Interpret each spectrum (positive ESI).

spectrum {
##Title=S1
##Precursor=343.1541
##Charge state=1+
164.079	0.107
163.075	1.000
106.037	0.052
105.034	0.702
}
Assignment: [M+H]+ of C20H22O5; best candidate, uncertain: Di(propylene glycol) dibenzoate, CC(COCC(C)OC(=O)c1ccccc1)OC(=O)c1ccccc1. (p = 0.61). RT = 5.7 min.
Possible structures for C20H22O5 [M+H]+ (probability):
- Di(propylene glycol) dibenzoate, CC(COCC(C)OC(=O)c1ccccc1)OC(=O)c1ccccc1 61%
- 2-(2-benzoyloxypropoxy)propyl benzoate, CC(COC(=O)c1ccccc1)OCC(C)OC(=O)c1ccccc1 11%
- 3-(3-benzoyloxypropoxy)propyl benzoate, O=C(OCCCOCCCOC(=O)c1ccccc1)c1ccccc1 10%
- 2-(1-benzoyloxypropan-2-yloxy)propyl benzoate, CC(COC(=O)c1ccccc1)OC(C)COC(=O)c1ccccc1 9%
- none of these 9%
Peak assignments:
- m/z 105.034 C7H5O+
- m/z 163.075 C10H11O2+

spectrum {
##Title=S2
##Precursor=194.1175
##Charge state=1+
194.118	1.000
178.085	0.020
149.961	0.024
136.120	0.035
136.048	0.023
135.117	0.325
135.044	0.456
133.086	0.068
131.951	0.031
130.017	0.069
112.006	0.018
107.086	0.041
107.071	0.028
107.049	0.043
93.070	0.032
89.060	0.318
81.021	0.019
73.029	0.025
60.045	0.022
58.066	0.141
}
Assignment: Ion formula probably C11H16NO2+. (p = 0.80). RT = 5.7 min.
Possible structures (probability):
- (3-carboxyphenyl)methyl-trimethylazanium, C[N+](C)(C)Cc1cccc(C(=O)O)c1 as [M]+ 30%
- (4-carboxyphenyl)methyl-trimethylazanium, C[N+](C)(C)Cc1ccc(C(=O)O)cc1 as [M]+ 17%
- 1,3-Benzodioxolylbutanamine, CCC(N)Cc1ccc2c(c1)OCO2 as [M+H]+ 7%
- none of these 46%
Peak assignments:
- m/z 58.066 C3H8N+
- m/z 60.045 C2H6NO+
- m/z 73.029 C3H5O2+
- m/z 93.070 C7H9+
- m/z 107.049 C7H7O+ (loss of C4H9NO)
- m/z 107.086 C8H11+ (loss of C3H5NO2)
- m/z 135.044 C8H7O2+ (loss of C3H9N)
- m/z 135.117 C10H15+ (loss of CHNO2)
- m/z 194.118 precursor

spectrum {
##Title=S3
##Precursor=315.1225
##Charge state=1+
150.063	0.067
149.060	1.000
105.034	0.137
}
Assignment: [M+H]+ of C18H18O5, probably Diethylene glycol dibenzoate, O=C(OCCOCCOC(=O)c1ccccc1)c1ccccc1. (p = 0.84). RT = 5.7 min.
Possible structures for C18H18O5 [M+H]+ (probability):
- Diethylene glycol dibenzoate, O=C(OCCOCCOC(=O)c1ccccc1)c1ccccc1 84%
- none of these 16%
Peak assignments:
- m/z 105.034 C7H5O+ benzoyl
- m/z 149.060 C9H9O2+

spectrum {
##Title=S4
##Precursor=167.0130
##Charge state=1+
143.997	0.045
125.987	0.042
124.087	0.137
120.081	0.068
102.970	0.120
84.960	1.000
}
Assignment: Probably not a sample metabolite as such: calcium adduct ion, CaC5H7N2O2+. (p = 0.86). RT = 5.7 min

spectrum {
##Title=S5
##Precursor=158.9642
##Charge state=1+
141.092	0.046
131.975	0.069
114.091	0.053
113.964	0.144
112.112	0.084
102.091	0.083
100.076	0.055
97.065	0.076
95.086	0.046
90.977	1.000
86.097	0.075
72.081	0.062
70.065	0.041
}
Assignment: No formula scored well. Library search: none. RT = 5.7 min

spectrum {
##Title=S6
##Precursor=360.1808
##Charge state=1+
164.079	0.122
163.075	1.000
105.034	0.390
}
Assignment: [M+NH4]+ of C20H22O5; best candidate, uncertain: Di(propylene glycol) dibenzoate, CC(COCC(C)OC(=O)c1ccccc1)OC(=O)c1ccccc1. (p = 0.63). RT = 5.8 min.
Possible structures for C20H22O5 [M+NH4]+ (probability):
- Di(propylene glycol) dibenzoate, CC(COCC(C)OC(=O)c1ccccc1)OC(=O)c1ccccc1 63%
- 2-(2-benzoyloxypropoxy)propyl benzoate, CC(COC(=O)c1ccccc1)OCC(C)OC(=O)c1ccccc1 14%
- 2-(1-benzoyloxypropan-2-yloxy)propyl benzoate, CC(COC(=O)c1ccccc1)OC(C)COC(=O)c1ccccc1 6%
- 3-(3-benzoyloxypropoxy)propyl benzoate, O=C(OCCCOCCCOC(=O)c1ccccc1)c1ccccc1 4%
- none of these 13%
Peak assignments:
- m/z 105.034 C7H5O+
- m/z 163.075 C10H11O2+

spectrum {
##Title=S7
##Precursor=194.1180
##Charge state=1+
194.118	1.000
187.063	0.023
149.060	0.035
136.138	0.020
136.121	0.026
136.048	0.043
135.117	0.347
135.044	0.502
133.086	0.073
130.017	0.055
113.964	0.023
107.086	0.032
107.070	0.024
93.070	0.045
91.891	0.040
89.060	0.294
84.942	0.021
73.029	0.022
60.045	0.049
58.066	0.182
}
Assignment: Ion formula probably C11H16NO2+. (p = 0.80). RT = 5.9 min.
Possible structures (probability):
- (3-carboxyphenyl)methyl-trimethylazanium, C[N+](C)(C)Cc1cccc(C(=O)O)c1 as [M]+ 30%
- (4-carboxyphenyl)methyl-trimethylazanium, C[N+](C)(C)Cc1ccc(C(=O)O)cc1 as [M]+ 17%
- 1,3-Benzodioxolylbutanamine, CCC(N)Cc1ccc2c(c1)OCO2 as [M+H]+ 7%
- none of these 46%
Peak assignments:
- m/z 58.066 C3H8N+
- m/z 60.045 C2H6NO+
- m/z 73.029 C3H5O2+
- m/z 93.070 C7H9+
- m/z 107.086 C8H11+ (loss of C3H5NO2)
- m/z 135.044 C8H7O2+ (loss of C3H9N)
- m/z 135.117 C10H15+ (loss of CHNO2)
- m/z 149.060 C9H9O2+ (loss of C2H7N)
- m/z 194.118 precursor

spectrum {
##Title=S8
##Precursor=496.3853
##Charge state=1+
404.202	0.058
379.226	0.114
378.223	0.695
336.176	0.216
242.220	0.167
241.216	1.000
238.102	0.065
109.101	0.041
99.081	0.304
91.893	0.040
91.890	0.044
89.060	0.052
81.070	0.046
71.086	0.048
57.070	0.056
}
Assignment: Likely formula C25H50O8 ([M+NH4]+, ion C25H54NO8+). This scan alone may not settle the call. (p = 0.90). RT = 5.9 min.
Possible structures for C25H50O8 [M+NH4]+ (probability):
- CCCCCCCCCCCCC(=O)OCCOCCOCCOCCOCCOCCO (in silico) 12%
- CC(C)CCCCCCCCCC(=O)OCCOCCOCCOCCOCCOCCO (in silico) 5%
- none of these 83%
Peak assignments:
- m/z 57.070 C4H9+
- m/z 71.086 C5H11+
- m/z 81.070 C6H9+
- m/z 89.060 C4H9O2+
- m/z 99.081 C6H11O+
- m/z 109.101 C8H13+
- m/z 241.216 C15H29O2+

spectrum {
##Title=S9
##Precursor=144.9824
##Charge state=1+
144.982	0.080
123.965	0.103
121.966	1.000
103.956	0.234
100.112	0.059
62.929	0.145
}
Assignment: Reads as inorganic or metal-containing ion. (p = 0.80). RT = 5.9 min

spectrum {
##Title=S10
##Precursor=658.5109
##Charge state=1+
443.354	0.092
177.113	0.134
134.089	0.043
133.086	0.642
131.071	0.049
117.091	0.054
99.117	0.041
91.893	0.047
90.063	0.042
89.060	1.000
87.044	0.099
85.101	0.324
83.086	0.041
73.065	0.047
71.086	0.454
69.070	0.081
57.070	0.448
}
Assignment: [M+NH4]+ of C33H68O11; a weak lead is C13-Alcohol-10-ethoxylate, CCCCCCCCCCCCCOCCOCCOCCOCCOCCOCCOCCOCCOCCOCCO or something close to it. Class: Organooxygen compounds. (p = 0.52). RT = 5.9 min.
Possible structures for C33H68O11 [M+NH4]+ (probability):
- C13-Alcohol-10-ethoxylate, CCCCCCCCCCCCCOCCOCCOCCOCCOCCOCCOCCOCCOCCOCCO 38%
- CC(C)CCCCCCCCCCOCCOCCOCCOCCOCCOCCOCCOCCOCCOCCO 4%
- none of these 58%
Peak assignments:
- m/z 57.070 C4H9+
- m/z 69.070 C5H9+
- m/z 71.086 C5H11+
- m/z 73.065 C4H9O+
- m/z 83.086 C6H11+
- m/z 85.101 C6H13+
- m/z 87.044 C4H7O2+
- m/z 89.060 C4H9O2+
- m/z 99.117 C7H15+
- m/z 117.091 C6H13O2+
- m/z 131.071 C6H11O3+
- m/z 133.086 C6H13O3+
- m/z 177.113 C8H17O4+

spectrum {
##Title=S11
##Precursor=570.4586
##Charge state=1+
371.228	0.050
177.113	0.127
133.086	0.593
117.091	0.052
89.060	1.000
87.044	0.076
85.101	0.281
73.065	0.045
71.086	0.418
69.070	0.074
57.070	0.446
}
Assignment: [M+NH4]+ of C29H60O9; a weak lead is CCCCCCCCCCCCCOCCOCCOCCOCCOCCOCCOCCOCCO or something close to it. Class: Organooxygen compounds. (p = 0.52). RT = 5.9 min.
Possible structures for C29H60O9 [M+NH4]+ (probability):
- CCCCCCCCCCCCCOCCOCCOCCOCCOCCOCCOCCOCCO 41%
- CC(C)CCCCCCCCCCOCCOCCOCCOCCOCCOCCOCCOCCO 10%
- none of these 49%
Peak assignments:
- m/z 57.070 C4H9+
- m/z 69.070 C5H9+
- m/z 71.086 C5H11+
- m/z 73.065 C4H9O+
- m/z 85.101 C6H13+
- m/z 87.044 C4H7O2+
- m/z 89.060 C4H9O2+
- m/z 117.091 C6H13O2+
- m/z 133.086 C6H13O3+
- m/z 177.113 C8H17O4+
- m/z 371.228 C16H35O9+

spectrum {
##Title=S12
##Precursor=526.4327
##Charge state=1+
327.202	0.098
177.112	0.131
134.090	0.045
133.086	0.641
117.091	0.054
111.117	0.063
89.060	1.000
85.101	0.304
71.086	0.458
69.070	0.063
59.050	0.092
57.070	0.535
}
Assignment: [M+NH4]+ of C27H56O8; a weak lead is CCCCCCCCCCCCCOCCOCCOCCOCCOCCOCCOCCO or something close to it. (p = 0.68). RT = 6.0 min.
Possible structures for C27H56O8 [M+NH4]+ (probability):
- CCCCCCCCCCCCCOCCOCCOCCOCCOCCOCCOCCO 68%
- CC(C)CCCCCCCCCCOCCOCCOCCOCCOCCOCCOCCO 4%
- none of these 28%
Peak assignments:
- m/z 57.070 C4H9+
- m/z 59.050 C3H7O+
- m/z 69.070 C5H9+
- m/z 71.086 C5H11+
- m/z 85.101 C6H13+
- m/z 111.117 C8H15+
- m/z 117.091 C6H13O2+
- m/z 327.202 C14H31O8+

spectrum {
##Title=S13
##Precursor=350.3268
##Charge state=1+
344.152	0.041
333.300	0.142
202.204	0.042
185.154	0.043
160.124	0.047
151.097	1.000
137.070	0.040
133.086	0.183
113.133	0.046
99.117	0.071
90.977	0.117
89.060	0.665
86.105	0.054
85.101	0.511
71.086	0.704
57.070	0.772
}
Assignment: [M+NH4]+ of C19H40O4; a weak lead is 2-[2-(2-tridecoxyethoxy)ethoxy]ethanol, CCCCCCCCCCCCCOCCOCCOCCO or something close to it. (p = 0.57). RT = 6.0 min.
Possible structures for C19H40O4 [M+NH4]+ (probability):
- 2-[2-(2-tridecoxyethoxy)ethoxy]ethanol, CCCCCCCCCCCCCOCCOCCOCCO 57%
- 2-[2-[2-(11-methyldodecoxy)ethoxy]ethoxy]ethanol, CC(C)CCCCCCCCCCOCCOCCOCCO 7%
- none of these 36%
Peak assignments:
- m/z 57.070 C4H9+
- m/z 71.086 C5H11+
- m/z 85.101 C6H13+
- m/z 99.117 C7H15+
- m/z 113.133 C8H17+
- m/z 151.097 C6H15O4+
- m/z 185.154 C11H21O2+
- m/z 333.300 C19H41O4+ (loss of NH3)

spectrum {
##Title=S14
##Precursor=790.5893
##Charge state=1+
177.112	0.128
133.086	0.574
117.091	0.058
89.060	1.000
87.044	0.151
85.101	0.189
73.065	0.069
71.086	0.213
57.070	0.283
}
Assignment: Likely formula C39H80O14 ([M+NH4]+, ion C39H84NO14+). (p = 0.90). RT = 6.1 min.
Possible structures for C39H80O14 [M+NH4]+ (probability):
- CCCCCCCCCCCCCOCCOCCOCCOCCOCCOCCOCCOCCOCCOCCOCCOCCOCCO 26%
- CC(C)CCCCCCCCCCOCCOCCOCCOCCOCCOCCOCCOCCOCCOCCOCCOCCOCCO 5%
- none of these 69%
Peak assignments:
- m/z 57.070 C4H9+
- m/z 71.086 C5H11+
- m/z 73.065 C4H9O+
- m/z 85.101 C6H13+
- m/z 87.044 C4H7O2+
- m/z 89.060 C4H9O2+
- m/z 117.091 C6H13O2+
- m/z 133.086 C6H13O3+
- m/z 177.112 C8H17O4+

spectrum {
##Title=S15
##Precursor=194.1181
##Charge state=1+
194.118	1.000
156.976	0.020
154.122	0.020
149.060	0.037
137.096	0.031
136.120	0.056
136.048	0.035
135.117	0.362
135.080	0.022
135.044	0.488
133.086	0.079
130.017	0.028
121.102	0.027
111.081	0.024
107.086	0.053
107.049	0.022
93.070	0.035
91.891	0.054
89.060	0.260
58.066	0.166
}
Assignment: Ion formula probably C11H16NO2+. (p = 0.80). RT = 6.1 min.
Possible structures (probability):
- (3-carboxyphenyl)methyl-trimethylazanium, C[N+](C)(C)Cc1cccc(C(=O)O)c1 as [M]+ 30%
- (4-carboxyphenyl)methyl-trimethylazanium, C[N+](C)(C)Cc1ccc(C(=O)O)cc1 as [M]+ 17%
- 1,3-Benzodioxolylbutanamine, CCC(N)Cc1ccc2c(c1)OCO2 as [M+H]+ 7%
- none of these 46%
Peak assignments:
- m/z 58.066 C3H8N+
- m/z 93.070 C7H9+
- m/z 107.049 C7H7O+ (loss of C4H9NO)
- m/z 107.086 C8H11+ (loss of C3H5NO2)
- m/z 111.081 C7H11O+ (loss of C4H5NO)
- m/z 121.102 C9H13+ (loss of C2H3NO2)
- m/z 135.044 C8H7O2+ (loss of C3H9N)
- m/z 135.080 C9H11O+ (loss of C2H5NO)
- m/z 135.117 C10H15+ (loss of CHNO2)
- m/z 137.096 C9H13O+ (loss of C2H3NO)
- m/z 149.060 C9H9O2+ (loss of C2H7N)
- m/z 194.118 precursor

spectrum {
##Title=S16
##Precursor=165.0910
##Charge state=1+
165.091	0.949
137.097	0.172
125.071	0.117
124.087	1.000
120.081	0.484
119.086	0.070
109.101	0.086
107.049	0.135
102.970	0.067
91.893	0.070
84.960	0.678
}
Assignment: Losses from the precursor: CO to 137.097. Low-mass fragments fit 137.097 C9H13O+, 125.071 C6H9N2O+, 124.087 C6H10N3+, 120.081 C8H10N+, 119.086 C9H11+, 109.101 C8H13+, 107.049 C7H7O+. Commonly read as 120.081 (phenylalanine immonium), though other structures fit. No formula scored well. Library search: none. RT = 6.1 min

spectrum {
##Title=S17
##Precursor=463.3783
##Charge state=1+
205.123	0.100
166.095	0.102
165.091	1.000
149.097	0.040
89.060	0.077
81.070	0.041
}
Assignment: Ion formula probably C29H51O4+. (p = 0.80). RT = 6.2 min.
Peak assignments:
- m/z 81.070 C6H9+
- m/z 149.097 C10H13O+
- m/z 165.091 C10H13O2+
- m/z 205.123 C13H17O2+

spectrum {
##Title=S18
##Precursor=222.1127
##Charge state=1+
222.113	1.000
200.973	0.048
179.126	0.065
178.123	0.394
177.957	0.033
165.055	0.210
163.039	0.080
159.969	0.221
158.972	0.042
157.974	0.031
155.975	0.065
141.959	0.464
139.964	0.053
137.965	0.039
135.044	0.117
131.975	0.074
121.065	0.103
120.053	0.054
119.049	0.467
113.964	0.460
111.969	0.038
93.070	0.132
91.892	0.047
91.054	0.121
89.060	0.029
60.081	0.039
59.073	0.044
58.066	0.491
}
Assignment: Ion formula probably C12H16NO3+. (p = 0.85). RT = 6.2 min.
Peak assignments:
- m/z 58.066 C3H8N+
- m/z 60.081 C3H10N+
- m/z 91.054 C7H7+
- m/z 93.070 C7H9+
- m/z 119.049 C8H7O+
- m/z 121.065 C8H9O+
- m/z 135.044 C8H7O2+ (loss of C4H9NO)
- m/z 163.039 C9H7O3+ (loss of C3H9N)
- m/z 165.055 C9H9O3+ (loss of C3H7N)
- m/z 178.123 C11H16NO+ (loss of CO2)
- m/z 222.113 precursor

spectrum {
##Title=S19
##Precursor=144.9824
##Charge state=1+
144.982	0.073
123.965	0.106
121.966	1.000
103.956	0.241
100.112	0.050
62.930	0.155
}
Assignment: Reads as inorganic or metal-containing ion. (p = 0.80). RT = 6.3 min

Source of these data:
Organism: Homo sapiens
Acquired on: Q Exactive
Study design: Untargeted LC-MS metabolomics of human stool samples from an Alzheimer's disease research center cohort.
Sample metadata: material: stool
Study: U19 Stanford ADRC Samples
Repository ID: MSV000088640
